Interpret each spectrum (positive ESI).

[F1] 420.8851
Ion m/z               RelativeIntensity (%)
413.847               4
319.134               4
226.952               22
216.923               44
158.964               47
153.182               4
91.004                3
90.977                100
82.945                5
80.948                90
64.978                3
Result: Reads as inorganic or metal-containing ion. It comes off at 5.9 min.

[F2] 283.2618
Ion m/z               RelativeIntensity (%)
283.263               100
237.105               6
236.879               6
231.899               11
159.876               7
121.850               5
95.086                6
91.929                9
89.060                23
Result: No annotation. It comes off at 3.0 min.

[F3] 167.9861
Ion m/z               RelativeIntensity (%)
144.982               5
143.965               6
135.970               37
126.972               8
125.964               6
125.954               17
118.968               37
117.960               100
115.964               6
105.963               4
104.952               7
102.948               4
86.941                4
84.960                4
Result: Reads as inorganic or metal-containing ion. It comes off at 6.1 min.

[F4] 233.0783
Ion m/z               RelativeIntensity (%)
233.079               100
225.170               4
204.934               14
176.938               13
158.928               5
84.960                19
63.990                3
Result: Reads as inorganic or metal-containing ion. It comes off at 9.2 min.

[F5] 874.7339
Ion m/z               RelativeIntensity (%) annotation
356.363               5
314.913               7
311.294               100                   C20H39O2+
309.280               20                    C20H37O2+
283.263               85                    C18H35O2+
Result: Best ion formula, uncertain: C50H100NO10+. It comes off at 4.2 min.

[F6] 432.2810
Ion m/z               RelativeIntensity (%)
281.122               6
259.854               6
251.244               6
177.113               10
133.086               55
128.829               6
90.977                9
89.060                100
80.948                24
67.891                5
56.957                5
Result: Unassigned. It comes off at 6.0 min.

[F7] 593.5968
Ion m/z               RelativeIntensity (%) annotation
504.898               4
408.914               4
335.965               4
327.337               25                    C20H43N2O+
322.900               4
311.313               6
310.310               100                   C20H40NO+
309.325               36
182.102               4
133.086               4
117.147               4
100.097               4
91.927                9
89.060                5
Result: Best ion formula, uncertain: C38H77N2O2+. This spectrum alone may not be enough to confirm it. It comes off at 5.7 min.
Structure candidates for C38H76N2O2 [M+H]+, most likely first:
CCCCCCCCCCCCCCCCCC(=O)NCCNC(=O)CCCCCCCCCCCCCCCCC (0.52)
N-(2-aminoethyl)-N-octadecanoyloctadecanamide, CCCCCCCCCCCCCCCCCC(=O)N(CCN)C(=O)CCCCCCCCCCCCCCCCC (0.03)
other (0.45)

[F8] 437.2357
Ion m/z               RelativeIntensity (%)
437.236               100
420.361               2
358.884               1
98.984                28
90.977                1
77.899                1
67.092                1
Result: Tentatively Nonaethylene glycol, OCCOCCOCCOCCOCCOCCOCCOCCOCCO (C18H38O10, [M+Na]+). This ion alone may not settle the call. It comes off at 5.8 min.

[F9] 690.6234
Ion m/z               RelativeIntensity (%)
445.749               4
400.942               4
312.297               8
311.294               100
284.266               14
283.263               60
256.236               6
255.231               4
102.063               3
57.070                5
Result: Tentative formulas, best first: C40H84NO7+ (score 0.61, explains 60%). Under C40H84NO7+: main product ions: 311.294 C20H39O2+, 283.263 C18H35O2+, 255.231 C16H31O2+, 57.070 C4H9+. It comes off at 3.2 min.

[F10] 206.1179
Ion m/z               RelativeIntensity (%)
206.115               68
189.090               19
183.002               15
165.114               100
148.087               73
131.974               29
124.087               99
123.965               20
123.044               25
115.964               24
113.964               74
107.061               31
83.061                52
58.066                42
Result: Unassigned. It comes off at 5.8 min.

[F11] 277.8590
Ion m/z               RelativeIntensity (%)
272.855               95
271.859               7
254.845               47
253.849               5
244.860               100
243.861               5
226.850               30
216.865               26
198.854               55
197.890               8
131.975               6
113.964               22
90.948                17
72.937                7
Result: Reads as inorganic or metal-containing ion. It comes off at 6.2 min.

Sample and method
MS platform: Q Exactive
Method: C18 RP-UHPLC Q Exactive positive
Run type: blank
Title: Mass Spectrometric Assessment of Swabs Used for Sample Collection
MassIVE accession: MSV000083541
